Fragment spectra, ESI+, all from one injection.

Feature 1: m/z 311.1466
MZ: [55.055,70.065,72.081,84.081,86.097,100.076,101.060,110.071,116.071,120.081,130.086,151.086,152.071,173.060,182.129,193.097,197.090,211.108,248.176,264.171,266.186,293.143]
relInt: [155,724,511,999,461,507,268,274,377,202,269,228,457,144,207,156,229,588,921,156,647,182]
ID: Small ions: 120.081 C8H10N+, 116.071 C5H10NO2+, 86.097 C5H12N+, 84.081 C5H10N+, 72.081 C4H10N+, 70.065 C4H8N+, 55.055 C4H7+. Possible markers: 120.081 (phenylalanine immonium), 86.097 (leucine or isoleucine immonium), 84.081 (lysine or pipecolate immonium). Observed at 1.8 min.

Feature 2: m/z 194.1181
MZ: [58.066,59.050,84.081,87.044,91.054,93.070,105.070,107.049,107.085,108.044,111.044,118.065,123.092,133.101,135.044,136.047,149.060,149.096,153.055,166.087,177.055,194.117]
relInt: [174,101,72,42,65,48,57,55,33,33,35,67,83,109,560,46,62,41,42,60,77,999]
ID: C11H16NO2+; most likely C11H15NO2 as [M+H]+. No structure assigned. Observed at 1.8 min.
Annotated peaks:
  58.066 C3H8N+
  59.050 C3H7O+
  84.081 C5H10N+
  87.044 C4H7O2+
  91.054 C7H7+
  93.070 C7H9+
  105.070 C8H9+ loss of C3H7NO2
  107.049 C7H7O+ loss of C4H9NO
  107.085 C8H11+ loss of C3H5NO2
  108.044 C6H6NO+ loss of C5H10O
  111.044 C6H7O2+ loss of C5H9N
  118.065 C8H8N+ loss of C3H8O2
  135.044 C8H7O2+ loss of C3H9N
  149.060 C9H9O2+ loss of C2H7N
  149.096 C10H13O+ loss of CH3NO
  166.087 C9H12NO2+ loss of C2H4
  194.117 precursor

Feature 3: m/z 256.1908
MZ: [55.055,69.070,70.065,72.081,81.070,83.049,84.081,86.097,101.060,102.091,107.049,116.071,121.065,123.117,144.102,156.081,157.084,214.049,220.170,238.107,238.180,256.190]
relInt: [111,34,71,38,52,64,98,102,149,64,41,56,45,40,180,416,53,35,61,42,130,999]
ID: Tentative composition C14H26NO3+. Observed at 2.0 min.
Annotated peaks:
  55.055 C4H7+
  69.070 C5H9+
  70.065 C4H8N+
  72.081 C4H10N+
  81.070 C6H9+
  83.049 C5H7O+
  84.081 C5H10N+
  86.097 C5H12N+
  101.060 C5H9O2+
  102.091 C5H12NO+
  107.049 C7H7O+
  116.071 C5H10NO2+
  121.065 C8H9O+
  123.117 C9H15+
  144.102 C7H14NO2+
  220.170 C14H22NO+ loss of 2 H2O
  238.180 C14H24NO2+ loss of H2O
  256.190 precursor

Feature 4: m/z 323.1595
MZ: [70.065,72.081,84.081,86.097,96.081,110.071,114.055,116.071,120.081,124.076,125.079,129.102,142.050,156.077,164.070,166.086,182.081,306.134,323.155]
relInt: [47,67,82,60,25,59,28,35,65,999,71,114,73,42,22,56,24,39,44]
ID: Tentative composition C16H23N2O5+. This scan alone may not settle the call. Observed at 2.1 min.
Annotated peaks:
  70.065 C4H8N+
  72.081 C4H10N+
  84.081 C5H10N+
  86.097 C5H12N+
  120.081 C8H10N+
  124.076 C7H10NO+
  129.102 C6H13N2O+
  142.050 C6H8NO3+
  166.086 C9H12NO2+

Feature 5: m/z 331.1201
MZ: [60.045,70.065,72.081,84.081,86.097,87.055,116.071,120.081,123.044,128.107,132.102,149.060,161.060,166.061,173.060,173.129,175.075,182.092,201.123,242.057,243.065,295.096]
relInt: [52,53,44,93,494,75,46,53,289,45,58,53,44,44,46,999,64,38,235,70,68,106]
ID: Small ions: 120.081 C8H10N+, 87.055 C3H7N2O+, 86.097 C5H12N+, 84.081 C5H10N+, 70.065 C4H8N+, 60.045 C2H6NO+. Possible markers: 86.097 (leucine or isoleucine immonium). Observed at 2.3 min.

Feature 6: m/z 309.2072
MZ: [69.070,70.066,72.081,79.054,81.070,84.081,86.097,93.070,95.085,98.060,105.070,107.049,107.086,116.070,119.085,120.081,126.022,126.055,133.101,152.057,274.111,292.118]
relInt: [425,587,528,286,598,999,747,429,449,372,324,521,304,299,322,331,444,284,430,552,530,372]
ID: Tentative formulas, best first: C19H25N4+, score 0.11. Small ions: 120.081 C8H10N+, 119.085 C9H11+, 116.070 C5H10NO2+, 107.086 C8H11+, 105.070 C8H9+, 95.085 C7H11+, 93.070 C7H9+, 86.097 C5H12N+, 84.081 C5H10N+, 81.070 C6H9+, 79.054 C6H7+, 72.081 C4H10N+, 70.066 C4H8N+, 69.070 C5H9+. Possible markers: 120.081 (phenylalanine immonium), 86.097 (leucine or isoleucine immonium), 84.081 (lysine or pipecolate immonium). Observed at 2.3 min.

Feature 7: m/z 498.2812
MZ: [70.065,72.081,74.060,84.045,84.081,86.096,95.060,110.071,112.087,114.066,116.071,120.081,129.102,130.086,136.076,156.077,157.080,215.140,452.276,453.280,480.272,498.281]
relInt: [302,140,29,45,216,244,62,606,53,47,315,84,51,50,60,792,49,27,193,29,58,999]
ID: Tentative formulas, best first: C24H40N3O8+, score 0.52. If right, neutral C24H39N3O8, [M+H]+. If C24H40N3O8+: main product ions: 480.272 C24H38N3O7+, 452.276 C23H38N3O6+, 156.077 C6H10N3O2+, 136.076 C8H10NO+, 130.086 C6H12NO2+, 129.102 C6H13N2O+, 120.081 C8H10N+, 116.071 C5H10NO2+, 114.066 C4H8N3O+, 112.087 C5H10N3+, 110.071 C5H8N3+, 95.060 C5H7N2+, 86.096 C5H12N+, 84.081 C5H10N+, 84.045 C4H6NO+, 72.081 C4H10N+, 70.065 C4H8N+. Losses from the precursor: CH2O2 to 452.276. Observed at 2.3 min.

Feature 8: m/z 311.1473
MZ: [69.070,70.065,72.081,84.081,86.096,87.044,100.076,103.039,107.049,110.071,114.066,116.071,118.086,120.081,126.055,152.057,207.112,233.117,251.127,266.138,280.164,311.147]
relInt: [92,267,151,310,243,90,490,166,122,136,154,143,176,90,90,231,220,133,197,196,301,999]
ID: Losses from the precursor: C2H4O2 to 251.127. Small ions: 120.081 C8H10N+, 118.086 C5H12NO2+, 116.071 C5H10NO2+, 103.039 C4H7O3+, 87.044 C4H7O2+, 86.096 C5H12N+, 84.081 C5H10N+, 72.081 C4H10N+, 70.065 C4H8N+, 69.070 C5H9+. Possible markers: 120.081 (phenylalanine immonium), 86.096 (leucine or isoleucine immonium), 84.081 (lysine or pipecolate immonium). Observed at 2.4 min.

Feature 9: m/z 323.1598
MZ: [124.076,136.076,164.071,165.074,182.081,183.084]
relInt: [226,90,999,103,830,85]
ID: Tentative composition C16H23N2O5+. Observed at 2.4 min.
Annotated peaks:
  124.076 C7H10NO+
  136.076 C8H10NO+
  164.071 C9H10NO2+
  182.081 C9H12NO3+

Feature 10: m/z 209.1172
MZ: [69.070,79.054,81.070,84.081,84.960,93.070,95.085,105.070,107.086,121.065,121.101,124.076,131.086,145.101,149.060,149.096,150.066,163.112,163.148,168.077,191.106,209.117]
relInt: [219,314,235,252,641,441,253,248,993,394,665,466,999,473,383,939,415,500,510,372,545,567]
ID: Losses from the precursor: H2O to 191.106, CH2O2 to 163.112, C2H4O2 to 149.096, CH2O2 + H2O to 145.101. Small ions: 145.101 C11H13+, 131.086 C10H11+, 107.086 C8H11+, 105.070 C8H9+, 95.085 C7H11+, 93.070 C7H9+, 84.081 C5H10N+, 81.070 C6H9+, 79.054 C6H7+, 69.070 C5H9+. Possible markers: 84.081 (lysine or pipecolate immonium). Observed at 2.4 min.

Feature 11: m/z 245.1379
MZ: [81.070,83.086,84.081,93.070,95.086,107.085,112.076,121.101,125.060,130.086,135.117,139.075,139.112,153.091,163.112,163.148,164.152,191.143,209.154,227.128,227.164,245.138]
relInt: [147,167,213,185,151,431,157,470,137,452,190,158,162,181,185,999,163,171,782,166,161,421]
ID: Losses from the precursor: H2O to 227.128, C6H10O5 to 83.086. Small ions: 135.117 C10H15+, 107.085 C8H11+, 95.086 C7H11+, 93.070 C7H9+, 84.081 C5H10N+, 83.086 C6H11+, 81.070 C6H9+. Possible markers: 84.081 (lysine or pipecolate immonium). Observed at 2.4 min.

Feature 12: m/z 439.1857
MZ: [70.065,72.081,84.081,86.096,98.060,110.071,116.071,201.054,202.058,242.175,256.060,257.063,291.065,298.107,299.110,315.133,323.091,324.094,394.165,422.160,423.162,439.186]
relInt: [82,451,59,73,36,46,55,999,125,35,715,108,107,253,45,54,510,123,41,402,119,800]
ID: C24H27N2O6+; most likely C24H26N2O6 as [M+H]+. No structure assigned. Observed at 2.5 min.
Annotated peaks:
  70.065 C4H8N+
  72.081 C4H10N+
  84.081 C5H10N+
  86.096 C5H12N+
  116.071 C5H10NO2+
  201.054 C12H9O3+
  256.060 C14H10NO4+
  291.065 C18H11O4+
  298.107 C17H16NO4+
  315.133 C17H19N2O4+
  323.091 C19H15O5+
  394.165 C23H24NO5+ loss of CH3NO
  422.160 C24H24NO6+ loss of NH3
  439.186 precursor

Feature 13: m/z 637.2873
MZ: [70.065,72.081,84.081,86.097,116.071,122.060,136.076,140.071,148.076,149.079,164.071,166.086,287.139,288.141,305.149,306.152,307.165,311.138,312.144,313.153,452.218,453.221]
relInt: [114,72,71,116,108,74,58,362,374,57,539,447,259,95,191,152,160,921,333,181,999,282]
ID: Tentative composition C33H41N4O9+. Observed at 2.5 min.
Annotated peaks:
  70.065 C4H8N+
  72.081 C4H10N+
  84.081 C5H10N+
  86.097 C5H12N+
  116.071 C5H10NO2+
  122.060 C7H8NO+
  136.076 C8H10NO+
  140.071 C7H10NO2+
  148.076 C9H10NO+
  164.071 C9H10NO2+
  166.086 C9H12NO2+
  287.139 C16H19N2O3+
  305.149 C16H21N2O4+
  307.165 C16H23N2O4+
  311.138 C18H19N2O3+
  452.218 C25H30N3O5+

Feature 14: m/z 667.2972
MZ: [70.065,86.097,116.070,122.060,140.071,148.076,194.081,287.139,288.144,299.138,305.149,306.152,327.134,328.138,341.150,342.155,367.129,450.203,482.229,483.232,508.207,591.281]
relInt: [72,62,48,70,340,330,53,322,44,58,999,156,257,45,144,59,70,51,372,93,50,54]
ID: C34H43N4O10+; most likely C34H42N4O10 as [M+H]+. No structure assigned. Observed at 2.6 min.
Annotated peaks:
  70.065 C4H8N+
  86.097 C5H12N+
  116.070 C5H10NO2+
  122.060 C7H8NO+
  140.071 C7H10NO2+
  148.076 C9H10NO+
  194.081 C10H12NO3+
  287.139 C16H19N2O3+
  299.138 C17H19N2O3+
  305.149 C16H21N2O4+
  327.134 C18H19N2O4+
  341.150 C19H21N2O4+
  367.129 C20H19N2O5+
  450.203 C25H28N3O5+
  482.229 C26H32N3O6+
  508.207 C27H30N3O7+
  591.281 C32H39N4O7+ loss of C2H4O3
Candidates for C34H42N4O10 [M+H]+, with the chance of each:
  COC(=O)C1C(=O)c2c([nH]c(CC3NC(=O)C(C)=C3CCO)c2C)C1c1[nH]c(CC2NC(=O)C(C(O)CO)=C2C)c(C)c1CCC(=O)O (in silico), p=0.07
  Cc1c(C=O)[nH]c(Cc2[nH]c3c(c2C)C(=O)C(C(=O)O)C3c2[nH]c(CC3NC(=O)C(C(O)CO)C3C)c(C)c2CCC(=O)O)c1CCO (in silico), p=0.03
  none of these, p=0.90

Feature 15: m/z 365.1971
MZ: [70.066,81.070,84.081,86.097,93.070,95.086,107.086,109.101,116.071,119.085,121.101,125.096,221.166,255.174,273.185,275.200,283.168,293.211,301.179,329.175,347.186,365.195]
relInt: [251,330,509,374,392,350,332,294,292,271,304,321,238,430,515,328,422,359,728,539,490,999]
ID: Tentative formulas, best first: C21H25N4O2+, score 0.63. If right, neutral C21H24N4O2, [M+H]+. If C21H25N4O2+: main product ions: 347.186 C21H23N4O+, 329.175 C21H21N4+, 255.174 C18H23O+, 221.166 C13H21N2O+, 125.096 C8H13O+, 119.085 C9H11+, 116.071 C5H10NO2+, 109.101 C8H13+, 107.086 C8H11+, 95.086 C7H11+, 93.070 C7H9+, 86.097 C5H12N+, 84.081 C5H10N+, 81.070 C6H9+, 70.066 C4H8N+. Losses from the precursor: H2O to 347.186, 2 H2O to 329.175. Observed at 2.6 min.

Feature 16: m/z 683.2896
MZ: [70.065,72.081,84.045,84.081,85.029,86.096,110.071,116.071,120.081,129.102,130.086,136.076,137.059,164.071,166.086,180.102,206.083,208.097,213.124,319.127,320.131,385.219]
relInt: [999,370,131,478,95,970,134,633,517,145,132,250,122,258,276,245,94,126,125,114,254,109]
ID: Small ions: 120.081 C8H10N+, 116.071 C5H10NO2+, 86.096 C5H12N+, 85.029 C4H5O2+, 84.081 C5H10N+, 84.045 C4H6NO+, 72.081 C4H10N+, 70.065 C4H8N+. Possible markers: 120.081 (phenylalanine immonium), 86.096 (leucine or isoleucine immonium), 84.081 (lysine or pipecolate immonium). Observed at 2.6 min.

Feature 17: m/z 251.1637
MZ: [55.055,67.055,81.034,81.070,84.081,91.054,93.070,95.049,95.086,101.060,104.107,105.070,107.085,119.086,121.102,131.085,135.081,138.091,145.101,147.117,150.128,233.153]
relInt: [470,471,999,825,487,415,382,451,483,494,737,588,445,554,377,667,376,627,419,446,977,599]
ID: Losses from the precursor: H2O to 233.153. Small ions: 147.117 C11H15+, 145.101 C11H13+, 131.085 C10H11+, 119.086 C9H11+, 107.085 C8H11+, 105.070 C8H9+, 104.107 C5H14NO+, 95.086 C7H11+, 93.070 C7H9+, 91.054 C7H7+, 84.081 C5H10N+, 81.070 C6H9+, 67.055 C5H7+, 55.055 C4H7+. Possible markers: 104.107 (choline), 91.054 (benzyl or tropylium), 84.081 (lysine or pipecolate immonium). Observed at 2.6 min.

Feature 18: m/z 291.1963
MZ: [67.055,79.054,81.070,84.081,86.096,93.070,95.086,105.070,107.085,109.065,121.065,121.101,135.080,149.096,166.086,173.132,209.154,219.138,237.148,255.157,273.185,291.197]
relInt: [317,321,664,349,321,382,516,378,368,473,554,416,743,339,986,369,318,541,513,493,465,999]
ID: Losses from the precursor: H2O to 273.185. Small ions: 173.132 C13H17+, 107.085 C8H11+, 105.070 C8H9+, 95.086 C7H11+, 93.070 C7H9+, 86.096 C5H12N+, 84.081 C5H10N+, 81.070 C6H9+, 79.054 C6H7+, 67.055 C5H7+. Possible markers: 86.096 (leucine or isoleucine immonium), 84.081 (lysine or pipecolate immonium). Observed at 2.7 min.

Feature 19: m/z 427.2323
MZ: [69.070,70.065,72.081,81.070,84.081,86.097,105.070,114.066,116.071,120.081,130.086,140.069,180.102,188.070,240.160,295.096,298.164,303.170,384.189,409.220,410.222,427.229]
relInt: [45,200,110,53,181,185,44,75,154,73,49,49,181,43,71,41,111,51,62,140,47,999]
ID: Tentative formulas, best first: C23H31N4O4+, score 0.40. Losses from the precursor: H2O to 409.220. Small ions: 120.081 C8H10N+, 116.071 C5H10NO2+, 105.070 C8H9+, 86.097 C5H12N+, 84.081 C5H10N+, 81.070 C6H9+, 72.081 C4H10N+, 70.065 C4H8N+, 69.070 C5H9+. Possible markers: 120.081 (phenylalanine immonium), 86.097 (leucine or isoleucine immonium), 84.081 (lysine or pipecolate immonium). Observed at 2.7 min.

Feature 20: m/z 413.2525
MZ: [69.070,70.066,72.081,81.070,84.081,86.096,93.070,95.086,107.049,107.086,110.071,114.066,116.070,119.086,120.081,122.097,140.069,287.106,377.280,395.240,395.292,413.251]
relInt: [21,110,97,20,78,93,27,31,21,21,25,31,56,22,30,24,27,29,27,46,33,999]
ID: Tentative composition C23H33N4O3+. This scan alone may not settle the call. Observed at 2.7 min.
Annotated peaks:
  69.070 C5H9+
  70.066 C4H8N+
  72.081 C4H10N+
  81.070 C6H9+
  84.081 C5H10N+
  86.096 C5H12N+
  93.070 C7H9+
  95.086 C7H11+
  107.049 C7H7O+
  107.086 C8H11+
  110.071 C5H8N3+
  114.066 C4H8N3O+
  116.070 C5H10NO2+
  119.086 C9H11+
  120.081 C8H10N+
  122.097 C8H12N+
  140.069 C5H8N4O+•
  413.251 precursor

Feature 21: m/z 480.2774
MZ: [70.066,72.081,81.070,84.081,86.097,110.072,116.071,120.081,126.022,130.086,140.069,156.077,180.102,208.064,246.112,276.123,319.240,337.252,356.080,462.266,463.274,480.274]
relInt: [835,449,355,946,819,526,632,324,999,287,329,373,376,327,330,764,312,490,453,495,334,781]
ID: Tentative composition C26H42NO5S+. Class: Steroids and steroid derivatives. Observed at 2.8 min.
Annotated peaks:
  70.066 C4H8N+
  72.081 C4H10N+
  81.070 C6H9+
  84.081 C5H10N+
  86.097 C5H12N+
  116.071 C5H10NO2+
  120.081 C8H10N+
  126.022 C2H8NO3S+
  130.086 C6H12NO2+
  180.102 C10H14NO2+
  208.064 C7H14NO4S+
  246.112 C14H16NO3+
  276.123 C15H18NO4+
  319.240 C24H31+
  337.252 C24H33O+
  462.266 C26H40NO4S+ loss of H2O
  463.274 C26H41NO4S+•
  480.274 precursor

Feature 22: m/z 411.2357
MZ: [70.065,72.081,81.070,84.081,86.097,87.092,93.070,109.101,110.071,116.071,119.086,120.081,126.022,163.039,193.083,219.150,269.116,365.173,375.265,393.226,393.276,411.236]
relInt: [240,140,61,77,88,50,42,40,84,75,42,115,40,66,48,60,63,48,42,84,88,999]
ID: Losses from the precursor: H2O to 393.226. Small ions: 120.081 C8H10N+, 119.086 C9H11+, 116.071 C5H10NO2+, 109.101 C8H13+, 93.070 C7H9+, 87.092 C4H11N2+, 86.097 C5H12N+, 84.081 C5H10N+, 81.070 C6H9+, 72.081 C4H10N+, 70.065 C4H8N+. Possible markers: 120.081 (phenylalanine immonium), 86.097 (leucine or isoleucine immonium), 84.081 (lysine or pipecolate immonium). Observed at 2.8 min.

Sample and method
Organism: Mus musculus
Acquired on: Q Exactive
Study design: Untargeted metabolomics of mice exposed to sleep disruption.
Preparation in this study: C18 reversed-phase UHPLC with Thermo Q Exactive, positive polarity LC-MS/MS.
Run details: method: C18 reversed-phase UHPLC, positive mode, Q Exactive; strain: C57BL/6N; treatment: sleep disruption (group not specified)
Title: ONR MouseStudy
Keywords: Sleep disruption
